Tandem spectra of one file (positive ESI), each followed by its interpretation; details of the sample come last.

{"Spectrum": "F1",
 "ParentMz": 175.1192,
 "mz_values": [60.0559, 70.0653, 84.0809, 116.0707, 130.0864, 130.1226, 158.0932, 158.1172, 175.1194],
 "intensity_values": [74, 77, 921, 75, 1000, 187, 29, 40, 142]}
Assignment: The ion is C6H15N4O2+. The spectrum may be mixed. Elutes at 9.1 min. Collision energy 30.

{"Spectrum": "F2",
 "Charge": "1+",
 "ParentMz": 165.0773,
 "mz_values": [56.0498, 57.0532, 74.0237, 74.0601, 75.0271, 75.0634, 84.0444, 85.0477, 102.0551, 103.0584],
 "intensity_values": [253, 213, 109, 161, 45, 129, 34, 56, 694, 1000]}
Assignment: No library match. No formula scored well. Small ions: 102.0551 C4H8NO2+, 74.0601 C3H8NO+, 56.0498 C3H6N+. Elutes at 9.3 min. Collision energy 30.

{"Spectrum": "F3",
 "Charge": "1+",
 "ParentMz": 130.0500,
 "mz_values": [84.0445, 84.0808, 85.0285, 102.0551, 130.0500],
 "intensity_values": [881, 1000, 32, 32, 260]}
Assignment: The ion is C5H8NO3+. The spectrum may be mixed. Elutes at 9.1 min. Collision energy 30.

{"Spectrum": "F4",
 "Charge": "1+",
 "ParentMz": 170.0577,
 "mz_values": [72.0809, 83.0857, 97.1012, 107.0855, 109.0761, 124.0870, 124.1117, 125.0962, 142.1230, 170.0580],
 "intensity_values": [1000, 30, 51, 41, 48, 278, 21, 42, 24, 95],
 "assignment": ["C4H10N+ (H3PO4 lost)", "", "", "", "", "", "", "", "", "precursor"]}
Assignment: Tentatively Demanyl phosphate, CN(C)CCOP(=O)(O)O (C4H12NO4P, [M+H]+). The call may need more than this one scan. Elutes at 9.2 min. Collision energy 30.
Structure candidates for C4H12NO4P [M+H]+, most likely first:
  Demanyl phosphate, CN(C)CCOP(=O)(O)O: 0.52
  other: 0.48

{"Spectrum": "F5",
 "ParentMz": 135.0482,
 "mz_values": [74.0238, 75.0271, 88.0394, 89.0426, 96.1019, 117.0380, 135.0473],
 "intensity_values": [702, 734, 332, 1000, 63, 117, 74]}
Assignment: The ion is C4H8NO4+. The selected precursor is its M+1 isotope peak. Elutes at 9.2 min. Collision energy 30.

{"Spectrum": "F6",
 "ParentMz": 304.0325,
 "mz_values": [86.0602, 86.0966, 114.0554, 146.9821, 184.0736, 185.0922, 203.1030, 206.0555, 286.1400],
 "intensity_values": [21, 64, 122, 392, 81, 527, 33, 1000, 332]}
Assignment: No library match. No formula scored well. Neutral losses: H3PO4 to 206.0555. Small ions: 114.0554 C5H8NO2+, 86.0966 C5H12N+. Elutes at 9.3 min. Collision energy 30.

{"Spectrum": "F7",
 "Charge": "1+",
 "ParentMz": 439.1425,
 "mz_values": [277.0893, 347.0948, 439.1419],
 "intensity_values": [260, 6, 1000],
 "assignment": ["C9H18NaO8+", "", "precursor"]}
Assignment: Likely formula C15H28O13 ([M+Na]+, ion C15H28NaO13+). Likely class: Glycerolipids. Elutes at 9.2 min. Collision energy 30.

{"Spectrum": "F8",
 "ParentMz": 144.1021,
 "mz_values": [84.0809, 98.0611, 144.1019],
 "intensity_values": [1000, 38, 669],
 "assignment": ["C5H10N+ (C2H4O2 lost)", "", "precursor"]}
Assignment: The ion is C7H14NO2+. A better scan would help confirm this. Elutes at 9.3 min. Collision energy 30.

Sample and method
Species: Arabidopsis thaliana
Mass spectrometer: Thermo Q Exactive HF hybrid Orbitrap
Method: HILIC amide, positive mode
Material: plant tissue
Study: Arabidopsis Nit1 knockout metabolomics
